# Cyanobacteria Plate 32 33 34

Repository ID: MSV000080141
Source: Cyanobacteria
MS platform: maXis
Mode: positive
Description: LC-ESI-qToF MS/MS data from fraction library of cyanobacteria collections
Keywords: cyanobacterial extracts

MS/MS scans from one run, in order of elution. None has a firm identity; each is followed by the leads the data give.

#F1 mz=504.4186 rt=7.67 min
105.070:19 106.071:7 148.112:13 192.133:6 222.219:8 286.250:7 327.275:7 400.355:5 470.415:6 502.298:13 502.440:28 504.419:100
By mass alone: 148.112 C10H14N+, 105.070 C8H9+.

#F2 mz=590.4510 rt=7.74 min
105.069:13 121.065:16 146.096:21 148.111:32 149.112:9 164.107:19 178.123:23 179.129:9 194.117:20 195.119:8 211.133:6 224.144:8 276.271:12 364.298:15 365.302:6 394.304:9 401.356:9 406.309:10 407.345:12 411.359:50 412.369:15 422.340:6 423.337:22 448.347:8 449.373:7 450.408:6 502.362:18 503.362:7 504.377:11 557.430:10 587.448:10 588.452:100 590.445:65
By mass alone: 148.111 C10H14N+, 146.096 C10H12N+, 105.069 C8H9+.

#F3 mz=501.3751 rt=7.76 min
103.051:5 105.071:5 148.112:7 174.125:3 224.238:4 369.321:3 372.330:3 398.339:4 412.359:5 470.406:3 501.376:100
Ion formula C26H54NaO7+; adduct and structure open. Another ion of the same compound would help confirm this.

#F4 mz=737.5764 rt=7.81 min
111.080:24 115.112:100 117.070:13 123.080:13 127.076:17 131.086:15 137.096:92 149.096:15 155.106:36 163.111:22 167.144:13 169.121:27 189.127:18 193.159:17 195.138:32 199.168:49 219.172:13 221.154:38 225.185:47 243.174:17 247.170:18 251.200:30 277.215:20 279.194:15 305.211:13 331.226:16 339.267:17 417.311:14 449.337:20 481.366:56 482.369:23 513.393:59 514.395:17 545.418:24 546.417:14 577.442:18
By mass alone: 167.144 C11H19O+, 131.086 C10H11+, 127.076 C7H11O2+, 117.070 C9H9+.

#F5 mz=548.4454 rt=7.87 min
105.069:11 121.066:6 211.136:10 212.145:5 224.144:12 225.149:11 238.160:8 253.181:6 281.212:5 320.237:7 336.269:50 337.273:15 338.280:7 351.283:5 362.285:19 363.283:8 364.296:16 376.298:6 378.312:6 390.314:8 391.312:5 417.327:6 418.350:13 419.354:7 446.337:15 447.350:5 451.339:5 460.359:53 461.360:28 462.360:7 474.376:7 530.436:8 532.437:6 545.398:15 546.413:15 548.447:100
Neutral losses: H2O to 530.436. By mass alone: 105.069 C8H9+.

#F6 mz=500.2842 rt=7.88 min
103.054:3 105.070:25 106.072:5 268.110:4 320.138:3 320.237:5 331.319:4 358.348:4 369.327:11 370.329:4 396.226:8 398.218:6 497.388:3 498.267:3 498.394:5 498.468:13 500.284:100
By mass alone: 105.070 C8H9+, 103.054 C8H7+.

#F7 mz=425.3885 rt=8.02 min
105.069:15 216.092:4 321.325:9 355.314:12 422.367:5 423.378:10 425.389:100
Best ion formula, uncertain: C29H49N2+.

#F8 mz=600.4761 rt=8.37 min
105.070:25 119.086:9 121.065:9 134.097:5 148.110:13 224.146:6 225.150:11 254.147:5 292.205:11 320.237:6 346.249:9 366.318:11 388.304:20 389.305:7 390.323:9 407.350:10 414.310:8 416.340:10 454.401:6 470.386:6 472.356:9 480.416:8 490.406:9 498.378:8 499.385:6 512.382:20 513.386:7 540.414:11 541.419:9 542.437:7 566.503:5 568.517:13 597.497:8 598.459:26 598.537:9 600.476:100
By mass alone: 134.097 C9H12N+, 121.065 C8H9O+, 119.086 C9H11+, 105.070 C8H9+.

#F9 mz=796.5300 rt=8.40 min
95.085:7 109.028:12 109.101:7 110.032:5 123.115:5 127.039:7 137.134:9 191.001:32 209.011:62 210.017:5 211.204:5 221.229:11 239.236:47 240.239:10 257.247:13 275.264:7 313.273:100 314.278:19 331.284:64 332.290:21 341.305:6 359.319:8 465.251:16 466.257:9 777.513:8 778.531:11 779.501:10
Neutral losses: NH3 to 779.501. By mass alone: 109.101 C8H13+.

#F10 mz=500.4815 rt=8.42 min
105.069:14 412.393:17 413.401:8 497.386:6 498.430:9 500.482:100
Best ion formula, uncertain: C34H62NO+.
Chance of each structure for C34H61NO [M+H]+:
  20% C=C(C)C(=C)C(CCC1CCC(C(C=NC)CC)C=C1C(C)C(CCCC)C(C)C)OCCCCC
  7% CCCCCCCCCCCCCCCCCCCCCCCCCC(=O)NCCc1ccccc1 (in silico)
  73% other
Assigned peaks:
  500.482 = C34H62NO+ (precursor)
  413.401 = C29H51N+•
  412.393 = C29H50N+ (C5H12O lost)
  105.069 = C8H9+

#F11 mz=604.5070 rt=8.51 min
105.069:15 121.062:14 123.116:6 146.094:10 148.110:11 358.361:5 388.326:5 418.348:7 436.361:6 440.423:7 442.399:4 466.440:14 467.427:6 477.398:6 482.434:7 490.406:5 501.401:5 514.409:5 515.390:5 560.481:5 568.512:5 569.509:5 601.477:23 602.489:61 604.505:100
By mass alone: 123.116 C9H15+, 105.069 C8H9+.

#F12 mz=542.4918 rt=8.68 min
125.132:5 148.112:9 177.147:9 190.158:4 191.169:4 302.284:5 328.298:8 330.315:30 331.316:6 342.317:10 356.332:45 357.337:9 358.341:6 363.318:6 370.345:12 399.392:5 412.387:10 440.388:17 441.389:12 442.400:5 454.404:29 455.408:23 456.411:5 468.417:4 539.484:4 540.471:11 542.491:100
By mass alone: 148.112 C10H14N+, 125.132 C9H17+. Tentative formulas, best first: C36H64NO2+, score 0.49.

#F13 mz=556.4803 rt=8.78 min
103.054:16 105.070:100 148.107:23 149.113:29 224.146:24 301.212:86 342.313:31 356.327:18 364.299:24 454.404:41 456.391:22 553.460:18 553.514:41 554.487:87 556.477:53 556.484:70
By mass alone: 105.070 C8H9+, 103.054 C8H7+.

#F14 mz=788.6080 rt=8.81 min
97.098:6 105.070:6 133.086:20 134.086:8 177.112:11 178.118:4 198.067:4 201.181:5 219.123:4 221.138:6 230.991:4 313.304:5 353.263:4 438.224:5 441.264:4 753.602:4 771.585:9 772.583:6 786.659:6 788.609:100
Ion C40H86NO13+, likely [M+NH4]+ of C40H82O13; structure open.

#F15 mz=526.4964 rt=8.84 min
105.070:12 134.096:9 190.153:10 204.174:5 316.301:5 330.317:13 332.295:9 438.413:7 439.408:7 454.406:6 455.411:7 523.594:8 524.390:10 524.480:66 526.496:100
Tentative formulas, best first: C36H64NO+, score 0.52. If right, neutral C36H63NO, [M+H]+. Under C36H64NO+: peaks explained: 454.406 C31H52NO+, 332.295 C22H38NO+, 330.317 C23H40N+, 316.301 C22H38N+, 204.174 C14H22N+, 134.096 C9H12N+, 105.070 C8H9+.

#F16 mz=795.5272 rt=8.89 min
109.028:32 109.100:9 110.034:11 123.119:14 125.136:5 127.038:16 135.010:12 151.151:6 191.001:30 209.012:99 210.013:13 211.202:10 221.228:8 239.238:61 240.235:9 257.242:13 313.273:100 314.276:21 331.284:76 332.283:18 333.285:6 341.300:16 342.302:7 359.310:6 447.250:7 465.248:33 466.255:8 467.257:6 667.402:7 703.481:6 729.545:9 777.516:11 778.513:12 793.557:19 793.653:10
Ion C41H79O12S+, likely [M+H]+ of C41H78O12S; structure open.
Assigned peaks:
  777.516 = C41H77O11S+ (H2O lost)
  703.481 = C38H71O9S+ (C3H8O3 lost)
  331.284 = C19H39O4+
  313.273 = C19H37O3+
  239.238 = C16H31O+
  221.228 = C16H29+
  209.012 = C6H9O6S+
  191.001 = C6H7O5S+
  135.010 = C4H7O3S+
  127.038 = C6H7O3+
  109.028 = C6H5O2+
